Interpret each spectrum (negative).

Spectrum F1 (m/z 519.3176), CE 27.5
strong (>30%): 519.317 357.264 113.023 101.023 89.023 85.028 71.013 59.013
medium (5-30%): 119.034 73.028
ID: Ranked ion formulas (unconfirmed): C27H43N4O6-, score 0.11. Neutral losses: C6H10O5 to 357.264.

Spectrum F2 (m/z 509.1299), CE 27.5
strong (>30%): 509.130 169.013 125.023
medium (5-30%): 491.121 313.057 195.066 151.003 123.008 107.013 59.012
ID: Ranked ion formulas (unconfirmed): C25H22FN4O5S-, score 0.09. Neutral losses: H2O to 491.121.

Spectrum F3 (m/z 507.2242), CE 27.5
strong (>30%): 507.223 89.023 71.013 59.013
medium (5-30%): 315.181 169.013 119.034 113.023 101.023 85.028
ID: C26H35O10-; most likely C26H36O10 as [M-H]-. No structure assigned.

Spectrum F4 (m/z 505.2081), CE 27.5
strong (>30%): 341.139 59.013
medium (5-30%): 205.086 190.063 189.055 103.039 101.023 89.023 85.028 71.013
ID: C26H33O10-; most likely C26H34O10 as [M-H]-. No structure assigned.

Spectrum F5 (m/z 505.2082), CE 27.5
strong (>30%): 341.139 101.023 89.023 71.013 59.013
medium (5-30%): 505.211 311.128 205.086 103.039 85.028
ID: C26H33O10-; most likely C26H34O10 as [M-H]-. No structure assigned.

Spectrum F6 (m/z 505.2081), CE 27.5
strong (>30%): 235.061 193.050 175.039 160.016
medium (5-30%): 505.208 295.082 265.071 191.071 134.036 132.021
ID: C26H33O10-; most likely C26H34O10 as [M-H]-. No structure assigned.
Annotated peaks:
- m/z 175.039 C10H7O3-
- m/z 191.071 C11H11O3-
- m/z 193.050 C10H9O4-
- m/z 235.061 C12H11O5-
- m/z 265.071 C13H13O6-
- m/z 295.082 C14H15O7-
- m/z 505.208 precursor

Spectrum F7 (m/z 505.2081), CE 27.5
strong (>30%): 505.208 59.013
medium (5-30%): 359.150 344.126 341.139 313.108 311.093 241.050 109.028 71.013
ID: The ion is C26H33O10-.
Annotated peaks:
- m/z 241.050 C14H9O4-
- m/z 311.093 C18H15O5-
- m/z 313.108 C18H17O5-
- m/z 341.139 C20H21O5-
- m/z 344.126 C19H20O6-•
- m/z 359.150 C20H23O6-
- m/z 505.208 precursor

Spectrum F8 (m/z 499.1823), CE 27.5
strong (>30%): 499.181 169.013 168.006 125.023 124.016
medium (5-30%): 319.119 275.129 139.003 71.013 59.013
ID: Neutral losses: C6H12O6 to 319.119.

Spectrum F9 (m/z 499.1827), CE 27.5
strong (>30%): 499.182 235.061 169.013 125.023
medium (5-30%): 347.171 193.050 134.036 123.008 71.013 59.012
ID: Ranked ion formulas (unconfirmed): C24H27N4O8-, score 0.15.

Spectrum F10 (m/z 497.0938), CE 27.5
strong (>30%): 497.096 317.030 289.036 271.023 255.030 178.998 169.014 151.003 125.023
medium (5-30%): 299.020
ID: C21H21O14-; most likely C21H22O14 as [M-H]-. No structure assigned.

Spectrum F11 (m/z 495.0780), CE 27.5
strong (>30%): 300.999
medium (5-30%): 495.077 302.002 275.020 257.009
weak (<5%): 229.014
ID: Tentatively COC1OC2COC(=O)c3cc(O)c(O)c(O)c3-c3c(cc(O)c(O)c3O)C(=O)OC2C(O)C1O or a related isomer (C21H20O14, [M-H]-).
Annotated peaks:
- m/z 275.020 C13H7O7-
- m/z 495.077 precursor
Ranked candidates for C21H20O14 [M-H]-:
- 0.21 COC1OC2COC(=O)c3cc(O)c(O)c(O)c3-c3c(cc(O)c(O)c3O)C(=O)OC2C(O)C1O
- 0.04 COC1OC2COC(=O)c3cc(O)c(O)c(O)c3-c3c(cc(O)c(O)c3O)C(=O)OC(C2O)C1O (in silico)
- 0.75 something else

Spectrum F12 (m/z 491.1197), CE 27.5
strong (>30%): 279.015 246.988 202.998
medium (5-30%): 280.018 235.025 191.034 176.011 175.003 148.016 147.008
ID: C23H23O12-; most likely C23H24O12 as [M-H]-. No structure assigned.
Annotated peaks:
- m/z 191.034 C10H7O4-
- m/z 235.025 C11H7O6-
- m/z 279.015 C12H7O8-

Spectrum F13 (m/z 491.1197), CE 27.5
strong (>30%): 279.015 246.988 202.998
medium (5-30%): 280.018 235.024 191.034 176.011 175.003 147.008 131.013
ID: C23H23O12-; most likely C23H24O12 as [M-H]-. No structure assigned.
Annotated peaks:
- m/z 191.034 C10H7O4-
- m/z 235.024 C11H7O6-
- m/z 279.015 C12H7O8-

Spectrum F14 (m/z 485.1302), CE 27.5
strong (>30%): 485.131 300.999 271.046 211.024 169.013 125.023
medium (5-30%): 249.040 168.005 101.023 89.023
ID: Reads as metal adduct ion.

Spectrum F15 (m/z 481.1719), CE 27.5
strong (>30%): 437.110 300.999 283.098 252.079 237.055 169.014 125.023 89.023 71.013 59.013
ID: Tentative composition C23H29O11-. This spectrum alone may not be enough to confirm it.

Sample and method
Source given for the study: Triadica sebifera
Mass spectrometer: Q Exactive
Title: Reference metabolome of Triadica sebifera, several tissues, redundant spectra removed
